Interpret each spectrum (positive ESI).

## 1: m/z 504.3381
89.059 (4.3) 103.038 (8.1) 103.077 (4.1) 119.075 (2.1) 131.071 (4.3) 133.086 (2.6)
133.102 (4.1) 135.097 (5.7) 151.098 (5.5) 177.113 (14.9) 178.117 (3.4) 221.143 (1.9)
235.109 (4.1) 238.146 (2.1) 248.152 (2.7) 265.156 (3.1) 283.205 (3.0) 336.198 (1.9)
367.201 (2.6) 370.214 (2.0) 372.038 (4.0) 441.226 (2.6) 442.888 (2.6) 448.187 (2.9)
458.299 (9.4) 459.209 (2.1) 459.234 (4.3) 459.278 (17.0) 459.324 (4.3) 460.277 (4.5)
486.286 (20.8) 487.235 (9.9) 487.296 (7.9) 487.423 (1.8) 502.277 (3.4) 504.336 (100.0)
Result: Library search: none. No confident formula. Neutral losses: C2H7N to 459.278, C2H6O to 458.299. By mass alone: 103.038 C4H7O3+, 89.059 C4H9O2+. Possible markers: 89.059 (polyethylene glycol unit). RT = 2.7 min

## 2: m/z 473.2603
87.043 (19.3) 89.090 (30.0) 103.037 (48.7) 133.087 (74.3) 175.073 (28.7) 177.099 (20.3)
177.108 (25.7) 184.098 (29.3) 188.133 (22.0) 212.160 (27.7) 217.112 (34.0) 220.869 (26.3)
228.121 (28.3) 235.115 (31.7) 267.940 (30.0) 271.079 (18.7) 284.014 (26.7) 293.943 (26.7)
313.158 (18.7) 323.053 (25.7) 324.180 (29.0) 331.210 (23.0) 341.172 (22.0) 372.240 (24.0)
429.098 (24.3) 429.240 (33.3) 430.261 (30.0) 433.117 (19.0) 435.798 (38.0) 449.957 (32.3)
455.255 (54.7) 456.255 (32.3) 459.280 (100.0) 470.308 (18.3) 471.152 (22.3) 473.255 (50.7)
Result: Best ion formula, uncertain: C20H41O12+. This scan alone may not settle the call. Much of the strong signal is not assigned to this ion. RT = 2.7 min

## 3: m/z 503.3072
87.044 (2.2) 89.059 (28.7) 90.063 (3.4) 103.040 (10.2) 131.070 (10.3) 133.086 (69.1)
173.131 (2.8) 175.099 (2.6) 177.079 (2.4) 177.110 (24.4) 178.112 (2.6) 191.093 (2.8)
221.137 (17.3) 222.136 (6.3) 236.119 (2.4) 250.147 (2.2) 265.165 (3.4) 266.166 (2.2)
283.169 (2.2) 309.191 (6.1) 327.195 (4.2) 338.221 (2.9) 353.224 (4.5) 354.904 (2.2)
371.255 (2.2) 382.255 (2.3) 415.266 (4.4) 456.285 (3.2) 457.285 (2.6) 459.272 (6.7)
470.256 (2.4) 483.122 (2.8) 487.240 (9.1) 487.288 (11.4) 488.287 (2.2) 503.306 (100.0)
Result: [M+H]+ of C22H46O12, probably undecaethylene glycol, OCCOCCOCCOCCOCCOCCOCCOCCOCCOCCOCCO. RT = 2.8 min.
Structure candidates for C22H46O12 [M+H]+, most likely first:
- undecaethylene glycol, OCCOCCOCCOCCOCCOCCOCCOCCOCCOCCOCCO: 90%
- not listed: 10%
Assigned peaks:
- 503.306: C22H47O12+ precursor
- 309.191: C14H29O7+ from *CCOCCOCCOCCOCCOCCOCCO
- 265.165: C12H25O6+ from *CCOCCOCCOCCOCCOCCO
- 221.137: C10H21O5+ from *CCOCCOCCOCCOCCO
- 191.093: C8H15O5+
- 177.110: C8H17O4+ from *CCOCCOCCOCCO
- 173.131: C13H17+
- 133.086: C6H13O3+ from *CCOCCOCCO
- 131.070: C6H11O3+
- 103.040: C4H7O3+
- 89.059: C4H9O2+ from *CCOCCO

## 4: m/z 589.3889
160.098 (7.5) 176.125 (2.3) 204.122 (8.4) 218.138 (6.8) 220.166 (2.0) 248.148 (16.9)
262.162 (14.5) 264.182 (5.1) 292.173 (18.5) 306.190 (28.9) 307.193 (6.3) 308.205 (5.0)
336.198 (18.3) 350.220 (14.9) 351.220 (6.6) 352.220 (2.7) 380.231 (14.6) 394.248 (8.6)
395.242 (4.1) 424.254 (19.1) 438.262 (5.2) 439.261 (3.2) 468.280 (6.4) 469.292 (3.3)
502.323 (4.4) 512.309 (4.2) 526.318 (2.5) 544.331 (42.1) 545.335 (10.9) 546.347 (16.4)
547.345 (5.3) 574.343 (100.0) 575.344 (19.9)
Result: Best ion formula, uncertain: C26H57N2O12+. Another ion of the same compound would help confirm this. RT = 2.8 min

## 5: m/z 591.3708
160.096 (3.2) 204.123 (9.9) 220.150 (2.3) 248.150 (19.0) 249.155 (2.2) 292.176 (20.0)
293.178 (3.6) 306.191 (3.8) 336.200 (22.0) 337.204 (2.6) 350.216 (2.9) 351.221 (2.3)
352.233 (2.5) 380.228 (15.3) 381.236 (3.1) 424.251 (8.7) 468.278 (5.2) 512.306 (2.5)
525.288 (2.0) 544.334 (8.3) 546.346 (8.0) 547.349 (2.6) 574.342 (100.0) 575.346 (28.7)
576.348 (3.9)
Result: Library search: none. Formula candidates: C31H51N4O7+ 0.18; C29H52N4NaO7+ 0.12. Neutral losses: NH3 to 574.342. RT = 2.8 min

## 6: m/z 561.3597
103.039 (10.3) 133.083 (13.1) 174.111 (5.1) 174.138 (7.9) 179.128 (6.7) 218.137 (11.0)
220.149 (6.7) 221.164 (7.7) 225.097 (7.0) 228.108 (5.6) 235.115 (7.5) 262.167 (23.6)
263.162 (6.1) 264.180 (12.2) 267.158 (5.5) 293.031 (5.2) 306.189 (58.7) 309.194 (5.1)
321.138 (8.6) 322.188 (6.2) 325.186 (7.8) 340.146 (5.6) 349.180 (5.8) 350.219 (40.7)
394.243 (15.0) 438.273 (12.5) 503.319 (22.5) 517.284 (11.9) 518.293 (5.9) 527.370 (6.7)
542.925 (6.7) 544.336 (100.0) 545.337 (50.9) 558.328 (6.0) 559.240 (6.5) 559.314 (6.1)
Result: Best ion formula, uncertain: C24H53N2O12+. This scan alone may not settle the call. RT = 2.8 min.
Assigned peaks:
- 544.336: C24H50NO12+ (NH3 lost)
- 503.319: C21H47N2O11+ (C3H6O lost)
- 325.186: C14H29O8+
- 306.189: C14H28NO6+
- 264.180: C12H26NO5+
- 262.167: C12H24NO5+
- 235.115: C10H19O6+
- 228.108: C7H18NO7+
- 225.097: C8H17O7+
- 221.164: C13H21N2O+
- 218.137: C10H20NO4+
- 179.128: C8H19O4+
- 174.111: C8H16NO3+
- 103.039: C4H7O3+

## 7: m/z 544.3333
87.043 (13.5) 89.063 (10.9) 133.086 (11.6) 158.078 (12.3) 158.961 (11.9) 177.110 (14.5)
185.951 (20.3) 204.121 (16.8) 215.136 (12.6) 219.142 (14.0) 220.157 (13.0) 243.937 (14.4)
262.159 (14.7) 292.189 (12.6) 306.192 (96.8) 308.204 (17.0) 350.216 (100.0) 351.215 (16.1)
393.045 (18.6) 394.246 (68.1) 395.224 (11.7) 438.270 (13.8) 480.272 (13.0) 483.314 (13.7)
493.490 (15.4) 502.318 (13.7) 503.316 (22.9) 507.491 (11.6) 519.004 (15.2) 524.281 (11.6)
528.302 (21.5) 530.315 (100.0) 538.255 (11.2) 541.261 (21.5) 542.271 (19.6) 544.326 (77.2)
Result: Best ion formula, uncertain: C24H50NO12+. Another ion of the same compound would help confirm this. RT = 2.8 min.
Assigned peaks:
- 544.326: C24H50NO12+ precursor
- 530.315: C23H48NO12+ (CH2 lost)
- 528.302: C23H46NO12+ (CH4 lost)
- 502.318: C22H48NO11+ (C2H2O lost)
- 483.314: C23H47O10+ (CH3NO2 lost)
- 438.270: C20H40NO9+ (C4H10O3 lost)
- 395.224: C18H35O9+ (C6H15NO3 lost)
- 394.246: C18H36NO8+ (C6H14O4 lost)
- 350.216: C16H32NO7+ (C8H18O5 lost)
- 308.204: C14H30NO6+
- 306.192: C14H28NO6+
- 292.189: C17H26NO3+
- 262.159: C19H20N+
- 204.121: C9H18NO4+
- 185.951: CNO10+
- 177.110: C8H17O4+
- 133.086: C6H13O3+
- 87.043: C4H7O2+

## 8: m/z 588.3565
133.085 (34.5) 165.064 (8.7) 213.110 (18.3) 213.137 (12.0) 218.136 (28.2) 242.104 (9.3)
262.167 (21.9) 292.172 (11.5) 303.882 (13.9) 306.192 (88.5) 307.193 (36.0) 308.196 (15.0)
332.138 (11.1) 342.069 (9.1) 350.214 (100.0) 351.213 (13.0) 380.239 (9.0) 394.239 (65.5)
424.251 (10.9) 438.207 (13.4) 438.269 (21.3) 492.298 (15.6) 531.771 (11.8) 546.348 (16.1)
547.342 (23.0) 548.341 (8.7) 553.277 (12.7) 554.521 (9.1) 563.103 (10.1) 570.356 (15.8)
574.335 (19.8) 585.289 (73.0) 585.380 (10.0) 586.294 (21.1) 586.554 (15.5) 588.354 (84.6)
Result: Best ion formula, uncertain: C26H54NO13+. Another ion of the same compound would help confirm this. RT = 2.9 min.
Assigned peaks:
- 588.354: C26H54NO13+ precursor
- 546.348: C24H52NO12+ (C2H2O lost)
- 438.269: C20H40NO9+ (C6H14O4 lost)
- 424.251: C19H38NO9+ (C7H16O4 lost)
- 394.239: C18H36NO8+ (C8H18O5 lost)
- 350.214: C16H32NO7+
- 306.192: C14H28NO6+
- 292.172: C20H22NO+
- 262.167: C12H24NO5+
- 242.104: C11H16NO5+
- 218.136: C10H20NO4+
- 213.110: C11H17O4+
- 133.085: C6H13O3+

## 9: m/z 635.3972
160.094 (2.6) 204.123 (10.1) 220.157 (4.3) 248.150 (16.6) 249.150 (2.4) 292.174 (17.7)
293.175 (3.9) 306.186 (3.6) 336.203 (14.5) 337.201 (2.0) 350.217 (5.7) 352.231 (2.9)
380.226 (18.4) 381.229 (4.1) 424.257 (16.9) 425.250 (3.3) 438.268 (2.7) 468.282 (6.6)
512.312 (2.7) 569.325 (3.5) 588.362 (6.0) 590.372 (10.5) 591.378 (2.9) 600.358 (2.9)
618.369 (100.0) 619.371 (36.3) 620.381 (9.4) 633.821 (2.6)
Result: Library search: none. Formula candidates: C33H55N4O8+ 0.20. Neutral losses: NH3 to 618.369, CH3NO to 590.372. RT = 2.9 min

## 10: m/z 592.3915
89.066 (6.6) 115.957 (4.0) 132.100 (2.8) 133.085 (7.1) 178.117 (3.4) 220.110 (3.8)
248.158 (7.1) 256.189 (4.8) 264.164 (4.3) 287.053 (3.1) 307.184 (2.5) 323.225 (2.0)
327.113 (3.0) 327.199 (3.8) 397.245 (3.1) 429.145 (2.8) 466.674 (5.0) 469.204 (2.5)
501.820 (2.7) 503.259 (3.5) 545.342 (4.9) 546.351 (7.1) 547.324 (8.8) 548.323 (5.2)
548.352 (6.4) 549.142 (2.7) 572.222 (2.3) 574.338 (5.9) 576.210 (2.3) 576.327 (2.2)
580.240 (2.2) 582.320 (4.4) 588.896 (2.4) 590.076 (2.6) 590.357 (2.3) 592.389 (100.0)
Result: Best ion formula, uncertain: C26H58NO13+. This scan alone may not settle the call. RT = 2.9 min

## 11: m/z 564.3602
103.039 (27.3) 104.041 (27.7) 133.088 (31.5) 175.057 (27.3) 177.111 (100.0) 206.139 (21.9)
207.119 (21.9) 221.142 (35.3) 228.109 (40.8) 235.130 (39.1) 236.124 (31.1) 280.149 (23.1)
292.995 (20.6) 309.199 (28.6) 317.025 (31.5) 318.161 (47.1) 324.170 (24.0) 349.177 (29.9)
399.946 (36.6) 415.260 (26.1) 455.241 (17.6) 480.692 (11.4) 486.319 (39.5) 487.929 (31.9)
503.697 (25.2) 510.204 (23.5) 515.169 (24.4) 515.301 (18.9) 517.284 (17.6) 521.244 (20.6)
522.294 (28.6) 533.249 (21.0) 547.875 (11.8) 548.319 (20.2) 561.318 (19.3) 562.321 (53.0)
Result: Best ion formula, uncertain: C24H54NO13+. This scan alone may not settle the call. RT = 2.9 min

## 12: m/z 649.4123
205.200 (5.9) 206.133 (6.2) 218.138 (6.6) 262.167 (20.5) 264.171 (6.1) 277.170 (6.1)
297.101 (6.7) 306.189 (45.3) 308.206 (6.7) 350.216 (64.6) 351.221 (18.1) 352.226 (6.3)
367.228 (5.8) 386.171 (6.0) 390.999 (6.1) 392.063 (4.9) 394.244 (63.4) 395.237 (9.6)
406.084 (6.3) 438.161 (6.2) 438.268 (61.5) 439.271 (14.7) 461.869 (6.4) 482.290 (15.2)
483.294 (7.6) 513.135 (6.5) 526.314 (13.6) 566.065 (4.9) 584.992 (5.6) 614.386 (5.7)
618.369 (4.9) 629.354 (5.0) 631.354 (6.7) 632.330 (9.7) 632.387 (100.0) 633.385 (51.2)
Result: Best ion formula, uncertain: C28H61N2O14+. RT = 2.9 min.
Structure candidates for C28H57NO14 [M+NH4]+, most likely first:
- CC(=O)NCCOCCOCCOCCOCCOCCOCCOCCOCCOCCOCCOCCOCCO (in silico): 9%
- CC(=O)N(CCOCCOCCOCCOCCOCCO)CCOCCOCCOCCOCCOCCOCCO (in silico): 4%
- not listed: 87%
Assigned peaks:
- 633.385: C27H57N2O14+ (CH4 lost)
- 632.387: C28H58NO14+ (NH3 lost)
- 618.369: C27H56NO14+ (CH5N lost)
- 367.228: C17H35O8+
- 350.216: C16H32NO7+
- 308.206: C14H30NO6+
- 306.189: C14H28NO6+
- 277.170: C19H21N2+
- 218.138: C10H20NO4+

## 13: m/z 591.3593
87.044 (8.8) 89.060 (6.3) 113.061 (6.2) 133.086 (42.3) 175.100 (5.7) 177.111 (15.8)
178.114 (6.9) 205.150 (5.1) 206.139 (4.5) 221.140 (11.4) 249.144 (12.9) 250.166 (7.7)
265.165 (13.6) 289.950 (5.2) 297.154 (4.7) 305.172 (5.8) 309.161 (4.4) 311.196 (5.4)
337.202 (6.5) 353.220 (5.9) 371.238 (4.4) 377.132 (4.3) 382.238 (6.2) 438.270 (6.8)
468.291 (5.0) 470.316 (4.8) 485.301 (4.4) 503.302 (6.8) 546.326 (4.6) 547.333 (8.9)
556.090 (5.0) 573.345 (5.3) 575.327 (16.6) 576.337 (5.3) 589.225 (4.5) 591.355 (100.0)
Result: [M+H]+ of C26H54O14, probably HO-PEG13-OH, OCCOCCOCCOCCOCCOCCOCCOCCOCCOCCOCCOCCOCCO. RT = 3.0 min.
Structure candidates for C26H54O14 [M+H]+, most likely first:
- HO-PEG13-OH, OCCOCCOCCOCCOCCOCCOCCOCCOCCOCCOCCOCCOCCO: 83%
- not listed: 17%
Assigned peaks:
- 591.355: C26H55O14+ precursor
- 575.327: C25H51O14+ (CH4 lost)
- 573.345: C26H53O13+ (H2O lost)
- 547.333: C24H51O13+ (C2H4O lost)
- 503.302: C22H47O12+ from *OCCOCCOCCOCCOCCOCCOCCOCCOCCOCCOCCO
- 377.132: C12H25O13+
- 353.220: C16H33O8+ from *CCOCCOCCOCCOCCOCCOCCOCCO
- 309.161: C24H21+
- 305.172: C18H25O4+
- 297.154: C12H25O8+
- 265.165: C12H25O6+ from *CCOCCOCCOCCOCCOCCO
- 221.140: C10H21O5+ from *CCOCCOCCOCCOCCO
- 177.111: C8H17O4+ from *CCOCCOCCOCCO
- 133.086: C6H13O3+ from *CCOCCOCCO
- 113.061: C6H9O2+
- 89.060: C4H9O2+ from *CCOCCO
- 87.044: C4H7O2+

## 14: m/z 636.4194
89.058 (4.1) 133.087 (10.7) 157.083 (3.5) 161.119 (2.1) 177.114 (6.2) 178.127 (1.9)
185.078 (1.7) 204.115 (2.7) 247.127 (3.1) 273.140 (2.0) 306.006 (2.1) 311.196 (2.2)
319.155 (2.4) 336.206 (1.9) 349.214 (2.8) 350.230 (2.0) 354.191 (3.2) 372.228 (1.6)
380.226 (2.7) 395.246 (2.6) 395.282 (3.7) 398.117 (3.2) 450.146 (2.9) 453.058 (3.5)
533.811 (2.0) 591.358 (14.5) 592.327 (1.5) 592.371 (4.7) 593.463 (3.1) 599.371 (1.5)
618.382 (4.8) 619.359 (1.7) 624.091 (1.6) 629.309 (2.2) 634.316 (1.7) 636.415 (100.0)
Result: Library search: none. No confident formula. Neutral losses: C2H7N to 591.358. By mass alone: 89.058 C4H9O2+. Possible markers: 89.058 (polyethylene glycol unit). RT = 3.0 min

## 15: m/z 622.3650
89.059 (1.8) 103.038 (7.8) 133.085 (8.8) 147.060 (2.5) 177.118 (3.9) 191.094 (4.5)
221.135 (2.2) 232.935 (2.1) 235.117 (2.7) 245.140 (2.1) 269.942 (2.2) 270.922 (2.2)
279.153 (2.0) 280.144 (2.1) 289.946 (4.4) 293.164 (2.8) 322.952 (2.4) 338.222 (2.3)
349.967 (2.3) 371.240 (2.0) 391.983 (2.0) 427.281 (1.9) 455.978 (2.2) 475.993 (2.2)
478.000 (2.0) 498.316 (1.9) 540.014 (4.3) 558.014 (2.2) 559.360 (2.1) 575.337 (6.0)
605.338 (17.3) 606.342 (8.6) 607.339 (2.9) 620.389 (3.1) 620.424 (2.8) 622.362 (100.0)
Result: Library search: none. No confident formula. Neutral losses: NH3 to 605.338. By mass alone: 103.038 C4H7O3+, 89.059 C4H9O2+. RT = 3.0 min

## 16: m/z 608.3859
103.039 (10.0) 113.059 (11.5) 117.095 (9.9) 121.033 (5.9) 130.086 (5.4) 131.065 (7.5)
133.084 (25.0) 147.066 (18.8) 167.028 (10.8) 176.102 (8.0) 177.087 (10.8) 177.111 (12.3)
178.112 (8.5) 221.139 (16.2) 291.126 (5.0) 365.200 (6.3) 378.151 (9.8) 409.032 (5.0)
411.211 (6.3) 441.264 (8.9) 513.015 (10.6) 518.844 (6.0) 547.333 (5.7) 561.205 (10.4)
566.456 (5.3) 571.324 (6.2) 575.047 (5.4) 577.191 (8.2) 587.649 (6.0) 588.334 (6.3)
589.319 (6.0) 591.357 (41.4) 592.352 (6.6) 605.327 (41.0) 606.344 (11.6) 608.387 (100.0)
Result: Best ion formula, uncertain: C26H58NO14+. This scan alone may not settle the call. RT = 3.0 min

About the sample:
Organism or sample type: Homo sapiens
Mass spectrometer: maXis
Preparation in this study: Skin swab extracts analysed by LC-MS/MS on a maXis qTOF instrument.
Run details: material: skin swab extract
Study: skin swabs
Keywords: skin swabs, lesions
Repository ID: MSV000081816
